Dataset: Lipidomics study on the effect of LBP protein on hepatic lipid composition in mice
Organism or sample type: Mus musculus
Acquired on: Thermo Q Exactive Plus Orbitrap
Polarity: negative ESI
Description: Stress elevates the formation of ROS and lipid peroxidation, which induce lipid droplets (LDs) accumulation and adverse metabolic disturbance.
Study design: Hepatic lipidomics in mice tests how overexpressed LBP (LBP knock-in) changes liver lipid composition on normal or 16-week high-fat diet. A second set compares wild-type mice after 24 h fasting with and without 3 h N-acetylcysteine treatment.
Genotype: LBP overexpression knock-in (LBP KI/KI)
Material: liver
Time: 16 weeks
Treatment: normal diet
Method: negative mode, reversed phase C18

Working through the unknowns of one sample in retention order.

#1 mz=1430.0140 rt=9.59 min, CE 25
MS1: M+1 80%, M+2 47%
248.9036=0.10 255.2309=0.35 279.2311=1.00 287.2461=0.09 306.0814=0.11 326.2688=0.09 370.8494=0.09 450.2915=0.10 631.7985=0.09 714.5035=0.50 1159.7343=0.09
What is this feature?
Tentative composition C78H147N2O16P2-. Another ion of the same compound would help confirm this. Estimated probability 0.80.
Assigned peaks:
  m/z 255.2309 C16H31O2-
  m/z 279.2311 C18H31O2-
  m/z 306.0814 C11H16NO9-
  m/z 326.2688 C19H36NO3-

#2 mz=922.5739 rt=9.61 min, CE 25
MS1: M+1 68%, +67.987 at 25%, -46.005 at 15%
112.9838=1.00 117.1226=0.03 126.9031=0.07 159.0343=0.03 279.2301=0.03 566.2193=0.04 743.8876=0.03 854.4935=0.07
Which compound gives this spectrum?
Tentative composition C48H86NNaO12P-. Another ion of the same compound would help confirm this. Estimated probability 0.79.
Assigned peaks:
  m/z 112.9838 C2H2NaO4-

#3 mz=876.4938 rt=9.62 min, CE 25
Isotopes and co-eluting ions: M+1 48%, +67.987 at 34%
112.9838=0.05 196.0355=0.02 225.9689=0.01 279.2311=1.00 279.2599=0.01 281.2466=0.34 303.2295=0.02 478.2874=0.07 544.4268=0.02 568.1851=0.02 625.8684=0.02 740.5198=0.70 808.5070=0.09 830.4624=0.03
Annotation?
A weak lead: PE 38:6, C43H74NO8P, [M+CF3COO]-. Another ion of the same compound would help confirm this. Estimated probability 0.66.
Assigned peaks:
  m/z 281.2466 C18H33O2-

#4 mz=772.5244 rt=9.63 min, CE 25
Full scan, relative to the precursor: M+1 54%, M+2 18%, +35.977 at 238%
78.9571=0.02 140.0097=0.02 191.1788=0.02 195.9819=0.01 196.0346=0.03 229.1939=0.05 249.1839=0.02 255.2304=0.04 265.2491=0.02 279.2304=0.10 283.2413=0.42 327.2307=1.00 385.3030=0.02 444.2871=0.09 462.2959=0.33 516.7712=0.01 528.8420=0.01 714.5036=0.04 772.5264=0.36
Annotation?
A weak lead: PE O-40:8, C45H76NO7P, [M-H]-. Estimated probability 0.58.
Assigned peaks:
  m/z 229.1939 C17H25-
  m/z 279.2304 C18H31O2-
  m/z 283.2413 C21H31-
  m/z 327.2307 C22H31O2-
  m/z 462.2959 C23H45NO6P-
  m/z 772.5264 precursor

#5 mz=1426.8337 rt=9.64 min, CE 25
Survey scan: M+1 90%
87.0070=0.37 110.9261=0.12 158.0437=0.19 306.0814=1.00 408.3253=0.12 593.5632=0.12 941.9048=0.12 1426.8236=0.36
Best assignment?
Ion C69H124N3O27-, likely [M-H]- of C69H125N3O27; structure open. Likely class: Sphingolipids. This scan alone may not settle the call. Estimated probability 0.82.
Assigned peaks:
  m/z 306.0814 C11H16NO9-
  m/z 408.3253 C28H42NO-
  m/z 1426.8236 precursor
Chance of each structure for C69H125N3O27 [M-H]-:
  CCCCCCCCCCCCCC=CC(O)C(COC1OC(CO)C(OC2OC(CO)C(OC3OC(CO)C(O)C(O)C3NC(C)=O)C(OC3(C(=O)O)CC(O)C(NC(=O)CO)C(C(O)C(O)CO)O3)C2O)C(O)C1O)NC(=O)CCCCCCCCCCCCCCCCCCC, p=0.40
  not listed, p=0.60

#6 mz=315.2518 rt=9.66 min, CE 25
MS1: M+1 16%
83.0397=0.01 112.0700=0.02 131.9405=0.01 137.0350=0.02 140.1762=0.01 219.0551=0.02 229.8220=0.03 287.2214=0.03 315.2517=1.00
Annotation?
Tentative composition C18H35O4-.

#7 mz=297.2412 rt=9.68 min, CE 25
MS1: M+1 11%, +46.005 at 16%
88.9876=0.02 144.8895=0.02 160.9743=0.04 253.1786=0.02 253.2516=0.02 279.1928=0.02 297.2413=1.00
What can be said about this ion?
Composition C18H33O3-; not identified further. This scan alone may not settle the call.

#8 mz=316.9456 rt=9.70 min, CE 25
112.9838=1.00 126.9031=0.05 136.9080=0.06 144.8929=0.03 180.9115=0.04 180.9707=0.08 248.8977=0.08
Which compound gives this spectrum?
Likely inorganic or metal-containing ion. Estimated probability 0.80. The spectrum may be mixed.

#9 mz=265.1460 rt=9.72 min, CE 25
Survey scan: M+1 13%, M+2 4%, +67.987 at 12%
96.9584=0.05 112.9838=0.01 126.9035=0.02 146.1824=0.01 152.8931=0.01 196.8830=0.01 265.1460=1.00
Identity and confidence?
Likely inorganic or metal-containing ion. Estimated probability 0.80.

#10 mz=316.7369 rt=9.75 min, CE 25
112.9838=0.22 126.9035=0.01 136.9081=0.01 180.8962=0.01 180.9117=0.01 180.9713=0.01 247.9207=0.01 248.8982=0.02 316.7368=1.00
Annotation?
Likely inorganic or metal-containing ion. Estimated probability 0.80.

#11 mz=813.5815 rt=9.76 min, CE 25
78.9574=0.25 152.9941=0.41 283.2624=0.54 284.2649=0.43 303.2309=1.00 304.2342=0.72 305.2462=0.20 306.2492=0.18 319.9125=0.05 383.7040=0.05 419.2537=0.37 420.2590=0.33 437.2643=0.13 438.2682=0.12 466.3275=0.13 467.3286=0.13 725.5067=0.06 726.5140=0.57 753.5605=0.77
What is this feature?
Likely the lipid PC O-36:4 (C44H82NO7P, [M+HCOO]-). What was isolated is the M+1 isotope of that ion. Estimated probability 0.89. The spectrum may be mixed.

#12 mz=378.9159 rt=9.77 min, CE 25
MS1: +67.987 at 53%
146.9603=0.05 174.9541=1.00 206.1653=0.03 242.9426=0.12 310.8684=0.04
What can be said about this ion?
Likely inorganic or metal-containing ion. Estimated probability 0.80.

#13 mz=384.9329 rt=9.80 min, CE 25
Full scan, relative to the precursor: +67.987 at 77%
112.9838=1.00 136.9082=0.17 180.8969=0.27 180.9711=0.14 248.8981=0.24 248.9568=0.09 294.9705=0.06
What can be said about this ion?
Likely inorganic or metal-containing ion. Estimated probability 0.80.

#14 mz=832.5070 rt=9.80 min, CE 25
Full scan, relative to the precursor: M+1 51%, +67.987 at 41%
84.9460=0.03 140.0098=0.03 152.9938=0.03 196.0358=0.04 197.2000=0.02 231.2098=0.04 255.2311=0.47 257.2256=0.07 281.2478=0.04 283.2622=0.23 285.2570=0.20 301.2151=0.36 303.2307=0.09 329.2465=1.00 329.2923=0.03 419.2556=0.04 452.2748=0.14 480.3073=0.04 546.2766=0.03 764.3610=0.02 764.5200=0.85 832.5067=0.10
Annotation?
Likely the lipid PE 38:5 (C43H76NO8P, [M-H+HCOONa]-). Another ion of the same compound would help confirm this. Estimated probability 0.84.
Assigned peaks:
  m/z 255.2311 C16H31O2-
  m/z 257.2256 C19H29-
  m/z 283.2622 C18H35O2-
  m/z 285.2570 C21H33-
  m/z 301.2151 C20H29O2-
  m/z 303.2307 C20H31O2-
  m/z 329.2465 C22H33O2-
  m/z 764.5200 C43H75NO8P- (CHNaO2 lost)
  m/z 832.5067 precursor

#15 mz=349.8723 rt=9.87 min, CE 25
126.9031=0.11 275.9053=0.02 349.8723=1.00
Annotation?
Likely inorganic or metal-containing ion. This scan alone may not settle the call. Estimated probability 0.78.

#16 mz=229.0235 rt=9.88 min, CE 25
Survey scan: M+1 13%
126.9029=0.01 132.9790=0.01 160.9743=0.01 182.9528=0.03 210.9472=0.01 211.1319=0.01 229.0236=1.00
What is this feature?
Likely inorganic or metal-containing ion. Estimated probability 0.80.

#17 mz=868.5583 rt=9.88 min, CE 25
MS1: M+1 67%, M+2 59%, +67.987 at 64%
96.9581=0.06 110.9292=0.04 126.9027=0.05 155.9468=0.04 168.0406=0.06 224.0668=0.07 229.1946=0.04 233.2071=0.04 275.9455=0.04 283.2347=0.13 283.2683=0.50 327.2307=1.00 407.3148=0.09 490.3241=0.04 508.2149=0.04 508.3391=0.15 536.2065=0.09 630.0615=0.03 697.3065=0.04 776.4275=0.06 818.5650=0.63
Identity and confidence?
Likely the lipid PC 40:6 (C48H84NO8P, [M+Cl]-).

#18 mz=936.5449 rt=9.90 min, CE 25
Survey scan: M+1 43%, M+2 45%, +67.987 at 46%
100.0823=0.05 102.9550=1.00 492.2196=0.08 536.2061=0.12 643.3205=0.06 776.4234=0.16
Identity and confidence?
Tentative composition C49H85ClNNaO10P-. Another ion of the same compound would help confirm this. Estimated probability 0.65.
Assigned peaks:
  m/z 102.9550 HNaO3P-
  m/z 776.4234 C39H68ClNO10P- (C10H17Na lost)

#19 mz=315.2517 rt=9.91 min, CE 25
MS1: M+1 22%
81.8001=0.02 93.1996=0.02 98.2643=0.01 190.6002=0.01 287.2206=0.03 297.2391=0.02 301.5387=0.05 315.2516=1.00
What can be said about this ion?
Tentative composition C18H35O4-. This scan alone may not settle the call.

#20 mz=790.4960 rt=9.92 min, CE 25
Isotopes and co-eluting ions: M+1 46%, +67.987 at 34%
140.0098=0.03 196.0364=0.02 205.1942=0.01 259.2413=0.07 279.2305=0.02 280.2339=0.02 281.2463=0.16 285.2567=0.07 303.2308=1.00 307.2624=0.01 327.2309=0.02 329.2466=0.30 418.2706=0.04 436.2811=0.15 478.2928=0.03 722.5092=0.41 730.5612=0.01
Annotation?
Likely the lipid PE O-36:5 (C41H74NO7P, [M-H+HCOONa]-). Another ion of the same compound would help confirm this. Estimated probability 0.82.
Assigned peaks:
  m/z 259.2413 C19H31-
  m/z 281.2463 C18H33O2-
  m/z 285.2567 C21H33-
  m/z 303.2308 C20H31O2-
  m/z 329.2466 C22H33O2-
  m/z 722.5092 C41H73NO7P- (CHNaO2 lost)

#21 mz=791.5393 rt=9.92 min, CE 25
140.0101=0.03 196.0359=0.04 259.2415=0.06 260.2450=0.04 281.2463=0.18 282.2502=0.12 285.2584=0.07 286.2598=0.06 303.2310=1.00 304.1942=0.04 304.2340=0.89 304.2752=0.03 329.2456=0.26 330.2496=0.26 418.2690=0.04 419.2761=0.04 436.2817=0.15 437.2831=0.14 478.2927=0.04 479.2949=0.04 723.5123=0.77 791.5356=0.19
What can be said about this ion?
Composition C45H77NO8P-; not identified further. What was isolated is the M+1 isotope of that ion. The spectrum may be mixed.

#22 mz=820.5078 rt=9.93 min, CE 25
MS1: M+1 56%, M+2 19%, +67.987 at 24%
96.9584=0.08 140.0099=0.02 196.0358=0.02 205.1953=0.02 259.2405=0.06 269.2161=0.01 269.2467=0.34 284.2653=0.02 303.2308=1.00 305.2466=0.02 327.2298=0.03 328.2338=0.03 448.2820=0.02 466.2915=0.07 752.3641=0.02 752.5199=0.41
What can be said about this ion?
Tentative composition C43H76NNaO10P-.
Assigned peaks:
  m/z 259.2405 C19H31-
  m/z 269.2467 C17H33O2-
  m/z 303.2308 C20H31O2-
  m/z 752.5199 C42H75NO8P- (CHNaO2 lost)
